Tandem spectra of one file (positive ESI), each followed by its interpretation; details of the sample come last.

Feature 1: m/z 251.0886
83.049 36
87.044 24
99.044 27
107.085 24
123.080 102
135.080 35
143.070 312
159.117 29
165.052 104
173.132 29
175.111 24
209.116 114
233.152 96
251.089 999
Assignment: Tentatively C=C(C)C(=O)OCC(O)COC(=O)C(=C)C or a related isomer (C11H16O5, [M+Na]+). (p = 0.50). Observed at 194 s.
Annotated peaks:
- 83.049: C5H7O+
- 87.044: C4H7O2+
- 99.044: C5H7O2+
- 107.085: C8H11+
- 123.080: C8H11O+
- 135.080: C9H11O+
- 143.070: C7H11O3+
- 165.052: C7H10NaO3+
- 251.089: C11H16NaO5+ (precursor)
Ranked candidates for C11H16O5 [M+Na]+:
- C=C(C)C(=O)OCC(O)COC(=O)C(=C)C: 0.35
- (3-but-2-enoyloxy-2-hydroxypropyl) but-2-enoate, CC=CC(=O)OCC(O)COC(=O)C=CC: 0.08
- C=C(C)C(=O)OCC(CO)OC(=O)C(=C)C: 0.05
- something else: 0.52

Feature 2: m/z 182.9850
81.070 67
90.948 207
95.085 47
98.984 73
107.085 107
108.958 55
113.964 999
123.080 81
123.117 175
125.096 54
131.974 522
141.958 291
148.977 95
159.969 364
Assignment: Likely inorganic or metal-containing ion. (p = 0.80). Observed at 197 s.

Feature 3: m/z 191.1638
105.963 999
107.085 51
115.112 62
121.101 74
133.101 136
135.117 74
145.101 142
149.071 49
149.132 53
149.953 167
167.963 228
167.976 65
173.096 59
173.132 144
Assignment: Small ions: 115.112 C7H15O+. Formula: undetermined. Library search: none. Observed at 197 s.

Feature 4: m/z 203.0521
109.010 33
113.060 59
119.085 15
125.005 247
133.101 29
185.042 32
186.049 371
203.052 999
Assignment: [M+H]+ of C12H10OS; best candidate, uncertain: Diphenylsulfoxide, [O-][S+](c1ccccc1)c1ccccc1. (p = 0.64). Observed at 198 s.
Annotated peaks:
- 109.010: C6H5S+
- 125.005: C6H5OS+
- 185.042: C12H9S+
- 186.049: C12H10S+•
- 203.052: C12H11OS+ (precursor)
Ranked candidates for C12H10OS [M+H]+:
- Diphenylsulfoxide, [O-][S+](c1ccccc1)c1ccccc1: 0.64
- something else: 0.36

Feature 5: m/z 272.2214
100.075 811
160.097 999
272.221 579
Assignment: C15H30NO3+; most likely C15H29NO3 as [M+H]+. No structure assigned. (p = 0.96). Observed at 201 s.
Annotated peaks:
- 100.075: C5H10NO+
- 160.097: C7H14NO3+
- 272.221: C15H30NO3+ (precursor)

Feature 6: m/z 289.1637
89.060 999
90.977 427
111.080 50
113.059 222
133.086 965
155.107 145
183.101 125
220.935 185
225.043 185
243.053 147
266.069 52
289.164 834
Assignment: C14H25O6+; most likely C14H24O6 as [M+H]+. No structure assigned. Class: Carboxylic acids and derivatives. A better scan would help confirm this. (p = 0.89). Observed at 201 s.
Annotated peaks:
- 89.060: C4H9O2+
- 111.080: C7H11O+
- 113.059: C6H9O2+
- 133.086: C6H13O3+
- 155.107: C9H15O2+
- 183.101: C10H15O3+
- 289.164: C14H25O6+ (precursor)

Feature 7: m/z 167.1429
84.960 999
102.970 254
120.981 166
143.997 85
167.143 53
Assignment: Ion formula C11H19O+; adduct and structure open. This ion alone may not settle the call. Much of the strong signal is not assigned to this ion. Observed at 202 s.

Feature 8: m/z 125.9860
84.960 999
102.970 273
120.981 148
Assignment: Probably not a sample metabolite as such: calcium adduct ion, CaC3H4NO2+. (p = 0.65). Observed at 202 s.

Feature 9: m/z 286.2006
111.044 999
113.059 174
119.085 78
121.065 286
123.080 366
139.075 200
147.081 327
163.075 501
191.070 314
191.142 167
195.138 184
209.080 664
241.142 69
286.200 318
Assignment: C15H28NO4+; most likely C15H24O4 as [M+NH4]+. No structure assigned. (p = 0.84). Observed at 203 s.
Annotated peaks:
- 111.044: C6H7O2+
- 113.059: C6H9O2+
- 119.085: C9H11+
- 121.065: C8H9O+
- 123.080: C8H11O+
- 139.075: C8H11O2+
- 147.081: C10H11O+
- 191.142: C13H19O+
- 195.138: C12H19O2+
- 241.142: C13H21O4+
- 286.200: C15H28NO4+ (precursor)

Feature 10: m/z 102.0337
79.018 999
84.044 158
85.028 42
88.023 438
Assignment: Ion formula probably C7H4N+. This ion alone may not settle the call. Much of the strong signal is not assigned to this ion. Observed at 208 s.

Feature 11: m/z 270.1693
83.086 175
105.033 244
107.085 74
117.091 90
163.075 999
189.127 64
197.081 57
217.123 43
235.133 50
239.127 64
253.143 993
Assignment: C14H24NO4+; most likely C14H20O4 as [M+NH4]+. No structure assigned. (p = 0.76). Observed at 209 s.
Annotated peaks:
- 83.086: C6H11+
- 105.033: C7H5O+
- 107.085: C8H11+
- 117.091: C6H13O2+
- 189.127: C13H17O+
- 197.081: C10H13O4+
- 217.123: C14H17O2+
- 235.133: C14H19O3+
- 239.127: C13H19O4+
- 253.143: C14H21O4+

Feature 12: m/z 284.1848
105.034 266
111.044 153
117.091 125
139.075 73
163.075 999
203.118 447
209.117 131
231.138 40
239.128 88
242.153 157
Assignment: Ion formula C15H26NO4+; adduct and structure open. A better scan would help confirm this. Much of the strong signal is not assigned to this ion. Observed at 210 s.

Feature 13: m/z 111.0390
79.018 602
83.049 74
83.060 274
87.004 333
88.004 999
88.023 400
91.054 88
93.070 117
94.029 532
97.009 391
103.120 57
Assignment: Formula: undetermined. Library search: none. Observed at 213 s.

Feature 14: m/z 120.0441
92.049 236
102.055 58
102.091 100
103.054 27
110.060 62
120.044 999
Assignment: [M+H-H2O]+ of C7H7NO2, probably 4-aminobenzoic acid, Nc1ccc(C(=O)O)cc1. Observed at 221 s.

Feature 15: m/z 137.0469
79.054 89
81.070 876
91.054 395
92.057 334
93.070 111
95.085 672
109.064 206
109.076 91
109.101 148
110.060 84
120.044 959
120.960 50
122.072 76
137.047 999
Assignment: Small ions: 91.054 C7H7+, 79.054 C6H7+. Formula: undetermined. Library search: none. Observed at 222 s.

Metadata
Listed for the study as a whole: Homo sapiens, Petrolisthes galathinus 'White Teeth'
Mass spectrometer: Q Exactive
Study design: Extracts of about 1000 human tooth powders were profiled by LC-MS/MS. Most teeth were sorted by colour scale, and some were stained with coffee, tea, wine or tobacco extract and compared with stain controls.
Extract: methanol-water (1:1)
Method: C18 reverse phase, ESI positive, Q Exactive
Dataset: phase2 1000 teeth
